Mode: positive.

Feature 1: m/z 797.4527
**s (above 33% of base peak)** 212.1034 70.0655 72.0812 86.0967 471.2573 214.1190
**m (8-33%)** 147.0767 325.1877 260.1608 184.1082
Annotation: Ion C35H61N10O11+, likely [M+H]+ of C35H60N10O11; structure open. It comes off at 3.0 min.
Peak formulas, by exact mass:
- 70.0655 C4H8N+
- 72.0812 C4H10N+
- 86.0967 C5H12N+
- 147.0767 C5H11N2O3+
- 184.1082 C8H14N3O2+
- 212.1034 C9H14N3O3+
- 214.1190 C9H16N3O3+
- 260.1608 C11H22N3O4+

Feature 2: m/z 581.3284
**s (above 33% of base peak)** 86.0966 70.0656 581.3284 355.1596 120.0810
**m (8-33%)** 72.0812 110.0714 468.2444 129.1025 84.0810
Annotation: Ion C25H46N6NaO8+, likely [M+Na]+ of C25H46N6O8; structure open. Another ion of the same compound would help confirm this. It comes off at 3.0 min.
Peak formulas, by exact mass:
- 70.0656 C4H8N+
- 72.0812 C4H10N+
- 84.0810 C5H10N+
- 86.0966 C5H12N+
- 110.0714 C5H8N3+
- 120.0810 C8H10N+
- 355.1596 C13H24N4NaO6+
- 581.3284 precursor

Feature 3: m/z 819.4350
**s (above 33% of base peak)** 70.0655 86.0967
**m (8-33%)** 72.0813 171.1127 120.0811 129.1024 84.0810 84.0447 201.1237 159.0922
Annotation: Ion C35H60N10NaO11+, likely [M+Na]+ of C35H60N10O11; structure open. Another ion of the same compound would help confirm this. It comes off at 3.0 min.
Peak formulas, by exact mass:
- 70.0655 C4H8N+
- 72.0813 C4H10N+
- 84.0447 C4H6NO+
- 84.0810 C5H10N+
- 86.0967 C5H12N+
- 120.0811 C8H10N+
- 159.0922 C10H11N2+
- 171.1127 C8H15N2O2+
- 201.1237 C9H17N2O3+

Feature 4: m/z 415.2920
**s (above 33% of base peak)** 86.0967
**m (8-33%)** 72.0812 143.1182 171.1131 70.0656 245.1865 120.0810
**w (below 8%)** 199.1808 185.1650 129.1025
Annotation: Tentatively CC(C)CC(NC(=O)C(CC(C)C)NC(=O)C(NC(=O)C(C)N)C(C)C)C(=O)O or a related isomer (C20H38N4O5, [M+H]+). Likely class: Polypeptides. It comes off at 3.0 min.
Peak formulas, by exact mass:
- 70.0656 C4H8N+
- 72.0812 C4H10N+
- 86.0967 C5H12N+
- 120.0810 C8H10N+
- 143.1182 C7H15N2O+
- 171.1131 C8H15N2O2+
- 185.1650 C10H21N2O+
- 199.1808 C11H23N2O+
- 245.1865 C12H25N2O3+

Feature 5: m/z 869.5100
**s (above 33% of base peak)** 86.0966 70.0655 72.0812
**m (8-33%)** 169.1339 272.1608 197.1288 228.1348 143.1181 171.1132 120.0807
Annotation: By mass alone: 171.1132 C8H15N2O2+, 169.1339 C9H17N2O+, 143.1181 C7H15N2O+, 120.0807 C8H10N+, 86.0966 C5H12N+, 72.0812 C4H10N+, 70.0655 C4H8N+. Often a marker: 86.0966 (leucine or isoleucine immonium), 70.0655 (proline immonium); isomers are possible. It comes off at 3.1 min.

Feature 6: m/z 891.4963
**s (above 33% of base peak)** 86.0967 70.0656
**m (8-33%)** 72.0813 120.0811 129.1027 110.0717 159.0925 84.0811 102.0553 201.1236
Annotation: By mass alone: 159.0925 C10H11N2+, 120.0811 C8H10N+, 110.0717 C5H8N3+, 102.0553 C4H8NO2+, 86.0967 C5H12N+, 84.0811 C5H10N+, 72.0813 C4H10N+, 70.0656 C4H8N+. Often a marker: 159.0925 (tryptophan immonium), 120.0811 (phenylalanine immonium), 110.0717 (histidine immonium); isomers are possible. It comes off at 3.1 min.

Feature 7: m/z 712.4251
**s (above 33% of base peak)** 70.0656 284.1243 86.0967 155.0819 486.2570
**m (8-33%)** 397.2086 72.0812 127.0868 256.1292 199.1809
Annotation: Ion C33H58N7O10+, likely [M+H]+ of C33H57N7O10; structure open. It comes off at 3.1 min.
Peak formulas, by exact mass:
- 70.0656 C4H8N+
- 72.0812 C4H10N+
- 86.0967 C5H12N+
- 127.0868 C6H11N2O+
- 155.0819 C7H11N2O2+
- 199.1809 C11H23N2O+
- 256.1292 C11H18N3O4+
- 284.1243 C12H18N3O5+
- 486.2570 C21H36N5O8+

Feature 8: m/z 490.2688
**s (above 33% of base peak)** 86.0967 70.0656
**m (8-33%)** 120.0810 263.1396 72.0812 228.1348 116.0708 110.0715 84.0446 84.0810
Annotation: By mass alone: 120.0810 C8H10N+, 116.0708 C5H10NO2+, 110.0715 C5H8N3+, 86.0967 C5H12N+, 84.0810 C5H10N+, 84.0446 C4H6NO+, 72.0812 C4H10N+, 70.0656 C4H8N+. Often a marker: 120.0810 (phenylalanine immonium), 86.0967 (leucine or isoleucine immonium), 70.0656 (proline immonium); isomers are possible. It comes off at 3.1 min.

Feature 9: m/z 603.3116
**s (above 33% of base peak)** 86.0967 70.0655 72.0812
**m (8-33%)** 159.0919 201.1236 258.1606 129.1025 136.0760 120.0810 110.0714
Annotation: Best ion formula, uncertain: C29H43N6O8+. A better scan would help confirm this. It comes off at 3.1 min.
Peak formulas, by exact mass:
- 70.0655 C4H8N+
- 72.0812 C4H10N+
- 86.0967 C5H12N+
- 110.0714 C5H8N3+
- 120.0810 C8H10N+
- 136.0760 C8H10NO+
- 159.0919 C10H11N2+
- 201.1236 C9H17N2O3+
- 258.1606 C15H20N3O+

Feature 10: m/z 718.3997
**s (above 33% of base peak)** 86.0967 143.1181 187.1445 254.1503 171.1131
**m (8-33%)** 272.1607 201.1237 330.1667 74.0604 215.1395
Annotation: Best ion formula, uncertain: C31H56N7O12+. It comes off at 3.1 min.
Peak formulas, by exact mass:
- 74.0604 C3H8NO+
- 86.0967 C5H12N+
- 143.1181 C7H15N2O+
- 171.1131 C8H15N2O2+
- 187.1445 C9H19N2O2+
- 201.1237 C9H17N2O3+
- 215.1395 C10H19N2O3+
- 254.1503 C12H20N3O3+
- 272.1607 C12H22N3O4+

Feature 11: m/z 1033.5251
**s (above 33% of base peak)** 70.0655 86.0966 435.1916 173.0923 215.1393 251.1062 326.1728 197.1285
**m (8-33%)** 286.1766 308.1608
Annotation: By mass alone: 173.0923 C7H13N2O3+, 86.0966 C5H12N+, 70.0655 C4H8N+. Often a marker: 86.0966 (leucine or isoleucine immonium), 70.0655 (proline immonium); isomers are possible. It comes off at 3.1 min.

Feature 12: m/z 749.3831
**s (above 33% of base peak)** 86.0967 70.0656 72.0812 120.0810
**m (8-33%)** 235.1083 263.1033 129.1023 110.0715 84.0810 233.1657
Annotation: Ranked ion formulas (unconfirmed): C33H57N4O15+ 0.37. By mass alone: 120.0810 C8H10N+, 110.0715 C5H8N3+, 86.0967 C5H12N+, 84.0810 C5H10N+, 72.0812 C4H10N+, 70.0656 C4H8N+. Often a marker: 120.0810 (phenylalanine immonium), 86.0967 (leucine or isoleucine immonium), 70.0656 (proline immonium); isomers are possible. It comes off at 3.1 min.

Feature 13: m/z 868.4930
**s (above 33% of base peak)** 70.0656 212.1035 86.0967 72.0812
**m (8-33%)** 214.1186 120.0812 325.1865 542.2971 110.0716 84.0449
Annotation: By mass alone: 120.0812 C8H10N+, 110.0716 C5H8N3+, 86.0967 C5H12N+, 84.0449 C4H6NO+, 72.0812 C4H10N+, 70.0656 C4H8N+. Often a marker: 120.0812 (phenylalanine immonium), 86.0967 (leucine or isoleucine immonium), 70.0656 (proline immonium); isomers are possible. It comes off at 3.1 min.

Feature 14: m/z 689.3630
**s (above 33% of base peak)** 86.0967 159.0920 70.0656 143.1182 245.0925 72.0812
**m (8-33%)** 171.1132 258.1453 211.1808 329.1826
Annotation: Best ion formula, uncertain: C32H49N8O9+. It comes off at 3.1 min.
Peak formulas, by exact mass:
- 70.0656 C4H8N+
- 72.0812 C4H10N+
- 86.0967 C5H12N+
- 143.1182 C7H15N2O+
- 159.0920 C10H11N2+
- 171.1132 C8H15N2O2+
- 211.1808 C12H23N2O+
- 245.0925 C13H13N2O3+
- 258.1453 C11H20N3O4+

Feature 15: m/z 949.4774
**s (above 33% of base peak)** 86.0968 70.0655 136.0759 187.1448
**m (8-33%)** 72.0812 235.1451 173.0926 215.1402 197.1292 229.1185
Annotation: By mass alone: 173.0926 C7H13N2O3+, 136.0759 C8H10NO+, 86.0968 C5H12N+, 72.0812 C4H10N+, 70.0655 C4H8N+. Often a marker: 136.0759 (tyrosine immonium), 86.0968 (leucine or isoleucine immonium), 70.0655 (proline immonium); isomers are possible. It comes off at 3.1 min.

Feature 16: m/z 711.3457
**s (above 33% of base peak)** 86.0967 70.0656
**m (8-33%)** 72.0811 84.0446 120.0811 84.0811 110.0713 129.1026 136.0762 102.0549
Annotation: By mass alone: 136.0762 C8H10NO+, 120.0811 C8H10N+, 110.0713 C5H8N3+, 102.0549 C4H8NO2+, 86.0967 C5H12N+, 84.0811 C5H10N+, 84.0446 C4H6NO+, 72.0811 C4H10N+, 70.0656 C4H8N+. Often a marker: 120.0811 (phenylalanine immonium), 110.0713 (histidine immonium), 86.0967 (leucine or isoleucine immonium); isomers are possible. It comes off at 3.2 min.

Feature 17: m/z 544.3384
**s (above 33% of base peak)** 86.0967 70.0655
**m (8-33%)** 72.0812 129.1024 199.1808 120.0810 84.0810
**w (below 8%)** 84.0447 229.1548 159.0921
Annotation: Ranked ion formulas (unconfirmed): C30H46N3O6+ 0.47. By mass alone: 159.0921 C10H11N2+, 120.0810 C8H10N+, 86.0967 C5H12N+, 84.0810 C5H10N+, 84.0447 C4H6NO+, 72.0812 C4H10N+, 70.0655 C4H8N+. Often a marker: 86.0967 (leucine or isoleucine immonium), 70.0655 (proline immonium); isomers are possible. It comes off at 3.2 min.

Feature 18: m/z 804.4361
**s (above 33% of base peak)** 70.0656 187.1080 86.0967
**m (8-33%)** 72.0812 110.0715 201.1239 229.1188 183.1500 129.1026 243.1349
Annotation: By mass alone: 110.0715 C5H8N3+, 86.0967 C5H12N+, 72.0812 C4H10N+, 70.0656 C4H8N+. Often a marker: 110.0715 (histidine immonium), 86.0967 (leucine or isoleucine immonium), 70.0656 (proline immonium); isomers are possible. It comes off at 3.2 min.

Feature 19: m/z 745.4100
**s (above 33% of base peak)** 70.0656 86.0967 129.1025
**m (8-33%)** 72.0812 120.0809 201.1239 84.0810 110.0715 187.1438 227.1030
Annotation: By mass alone: 120.0809 C8H10N+, 110.0715 C5H8N3+, 86.0967 C5H12N+, 84.0810 C5H10N+, 72.0812 C4H10N+, 70.0656 C4H8N+. Often a marker: 120.0809 (phenylalanine immonium), 86.0967 (leucine or isoleucine immonium), 84.0810 (lysine or pipecolate immonium); isomers are possible. It comes off at 3.2 min.

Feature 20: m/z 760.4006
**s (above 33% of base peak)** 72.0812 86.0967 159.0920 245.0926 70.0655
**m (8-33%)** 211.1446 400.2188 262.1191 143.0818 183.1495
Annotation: Ion C35H54N9O10+, likely [M+H]+ of C35H53N9O10; structure open. Likely class: Polypeptides. It comes off at 3.2 min.
Peak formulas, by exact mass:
- 70.0655 C4H8N+
- 72.0812 C4H10N+
- 86.0967 C5H12N+
- 143.0818 C6H11N2O2+
- 159.0920 C10H11N2+
- 183.1495 C10H19N2O+
- 211.1446 C11H19N2O2+
- 245.0926 C13H13N2O3+
- 262.1191 C13H16N3O3+

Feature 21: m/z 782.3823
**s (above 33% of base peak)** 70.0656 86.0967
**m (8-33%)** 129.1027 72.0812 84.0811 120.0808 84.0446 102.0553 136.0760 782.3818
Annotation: Ion C35H53N9NaO10+, likely [M+Na]+ of C35H53N9O10; structure open. Another ion of the same compound would help confirm this. It comes off at 3.2 min.
Peak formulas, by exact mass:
- 70.0656 C4H8N+
- 72.0812 C4H10N+
- 84.0446 C4H6NO+
- 84.0811 C5H10N+
- 86.0967 C5H12N+
- 102.0553 C4H8NO2+
- 120.0808 C8H10N+
- 136.0760 C8H10NO+
- 782.3818 precursor

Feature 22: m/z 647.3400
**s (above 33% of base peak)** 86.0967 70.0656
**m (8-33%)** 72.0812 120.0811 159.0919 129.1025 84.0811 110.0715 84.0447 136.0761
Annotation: Best ion formula, uncertain: C31H47N6O9+. Another ion of the same compound would help confirm this. It comes off at 3.2 min.
Peak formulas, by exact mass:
- 70.0656 C4H8N+
- 72.0812 C4H10N+
- 84.0447 C4H6NO+
- 84.0811 C5H10N+
- 86.0967 C5H12N+
- 110.0715 C5H8N3+
- 120.0811 C8H10N+
- 136.0761 C8H10NO+
- 159.0919 C10H11N2+

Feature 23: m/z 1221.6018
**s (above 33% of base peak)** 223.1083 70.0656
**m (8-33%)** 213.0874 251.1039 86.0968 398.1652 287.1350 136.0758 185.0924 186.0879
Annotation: By mass alone: 136.0758 C8H10NO+, 86.0968 C5H12N+, 70.0656 C4H8N+. Often a marker: 136.0758 (tyrosine immonium), 86.0968 (leucine or isoleucine immonium), 70.0656 (proline immonium); isomers are possible. It comes off at 3.2 min.

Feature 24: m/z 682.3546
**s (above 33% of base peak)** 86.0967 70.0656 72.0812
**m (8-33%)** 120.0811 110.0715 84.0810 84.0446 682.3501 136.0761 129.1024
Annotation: Ion C32H49N7NaO8+, likely [M+Na]+ of C32H49N7O8; structure open. Another ion of the same compound would help confirm this. It comes off at 3.2 min.
Peak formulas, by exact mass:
- 70.0656 C4H8N+
- 72.0812 C4H10N+
- 84.0446 C4H6NO+
- 84.0810 C5H10N+
- 86.0967 C5H12N+
- 110.0715 C5H8N3+
- 120.0811 C8H10N+
- 136.0761 C8H10NO+
- 682.3501 precursor

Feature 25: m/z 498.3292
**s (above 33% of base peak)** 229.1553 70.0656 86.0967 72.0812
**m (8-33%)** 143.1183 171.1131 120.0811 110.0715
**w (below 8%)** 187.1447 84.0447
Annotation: Tentatively CCC(C)C(N)C(=O)NC(C(=O)N1CCCC1C(=O)NC(C(=O)NC(C)C(=O)O)C(C)C)C(C)C or a related isomer (C24H43N5O6, [M+H]+). It comes off at 3.2 min.
Peak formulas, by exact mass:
- 70.0656 C4H8N+
- 72.0812 C4H10N+
- 84.0447 C4H6NO+
- 86.0967 C5H12N+
- 110.0715 C5H8N3+
- 120.0811 C8H10N+
- 143.1183 C7H15N2O+
- 171.1131 C8H15N2O2+
- 187.1447 C9H19N2O2+
- 229.1553 C11H21N2O3+

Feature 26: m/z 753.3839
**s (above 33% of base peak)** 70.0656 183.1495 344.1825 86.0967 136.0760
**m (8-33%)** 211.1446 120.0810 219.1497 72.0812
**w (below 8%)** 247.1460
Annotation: Ion C38H53N6O10+, likely [M+H]+ of C38H52N6O10; structure open. It comes off at 3.3 min.
Peak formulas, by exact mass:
- 70.0656 C4H8N+
- 72.0812 C4H10N+
- 86.0967 C5H12N+
- 120.0810 C8H10N+
- 136.0760 C8H10NO+
- 183.1495 C10H19N2O+
- 211.1446 C11H19N2O2+
- 219.1497 C13H19N2O+
- 344.1825 C15H26N3O6+

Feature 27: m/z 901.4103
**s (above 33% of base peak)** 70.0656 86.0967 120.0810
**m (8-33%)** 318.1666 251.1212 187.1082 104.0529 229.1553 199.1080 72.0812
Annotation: Best ion formula, uncertain: C42H61N8O12S+. It comes off at 3.3 min.
Possible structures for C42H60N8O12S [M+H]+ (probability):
- CSCCC(N)C(=O)NC(Cc1ccccc1)C(=O)NC(C)C(=O)NC(CO)C(=O)NC(Cc1ccccc1)C(=O)N1CCCC1C(=O)NC(C(=O)NC(C(=O)O)C(C)O)C(C)O (in silico): 0.12
- none of these: 0.88
Peak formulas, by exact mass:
- 70.0656 C4H8N+
- 72.0812 C4H10N+
- 86.0967 C5H12N+
- 104.0529 C4H10NS+
- 120.0810 C8H10N+
- 187.1082 C8H15N2O3+
- 229.1553 C11H21N2O3+
- 318.1666 C13H24N3O6+

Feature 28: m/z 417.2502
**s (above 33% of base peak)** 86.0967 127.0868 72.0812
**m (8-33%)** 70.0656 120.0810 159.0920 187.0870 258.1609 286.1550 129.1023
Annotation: Tentatively CC(C)CC(NC(=O)C(N)C(C)C)C(=O)NC(Cc1c[nH]c2ccccc12)C(=O)O or a related isomer (C22H32N4O4, [M+H]+). It comes off at 3.3 min.
Possible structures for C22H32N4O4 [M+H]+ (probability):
- CC(C)CC(NC(=O)C(N)C(C)C)C(=O)NC(Cc1c[nH]c2ccccc12)C(=O)O: 0.14
- CCC(C)C(NC(=O)C(N)C(C)C)C(=O)NC(Cc1c[nH]c2ccccc12)C(=O)O: 0.05
- none of these: 0.81
Peak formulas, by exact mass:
- 70.0656 C4H8N+
- 72.0812 C4H10N+
- 86.0967 C5H12N+
- 120.0810 C8H10N+
- 127.0868 C6H11N2O+
- 159.0920 C10H11N2+
- 187.0870 C11H11N2O+
- 258.1609 C15H20N3O+
- 286.1550 C16H20N3O2+

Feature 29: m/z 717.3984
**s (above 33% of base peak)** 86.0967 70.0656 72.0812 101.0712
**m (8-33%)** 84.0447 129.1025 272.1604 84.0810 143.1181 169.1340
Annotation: By mass alone: 169.1340 C9H17N2O+, 143.1181 C7H15N2O+, 101.0712 C4H9N2O+, 86.0967 C5H12N+, 84.0810 C5H10N+, 84.0447 C4H6NO+, 72.0812 C4H10N+, 70.0656 C4H8N+. Often a marker: 86.0967 (leucine or isoleucine immonium), 84.0810 (lysine or pipecolate immonium), 84.0447 (glutamate or glutamine fragment); isomers are possible. It comes off at 3.3 min.

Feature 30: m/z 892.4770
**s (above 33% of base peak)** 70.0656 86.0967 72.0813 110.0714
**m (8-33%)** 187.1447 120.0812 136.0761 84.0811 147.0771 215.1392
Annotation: By mass alone: 147.0771 C5H11N2O3+, 136.0761 C8H10NO+, 120.0812 C8H10N+, 110.0714 C5H8N3+, 86.0967 C5H12N+, 84.0811 C5H10N+, 72.0813 C4H10N+, 70.0656 C4H8N+. Often a marker: 136.0761 (tyrosine immonium), 120.0812 (phenylalanine immonium), 110.0714 (histidine immonium); isomers are possible. It comes off at 3.3 min.

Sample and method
Organism or sample type: Mus musculus
Acquired on: Q Exactive
Method: reverse phase C18, positive ESI, Q Exactive
Material: duodenum
Extract: methanol-water (1:1)
Data set: ABX 3D Mouse Plates 1-16
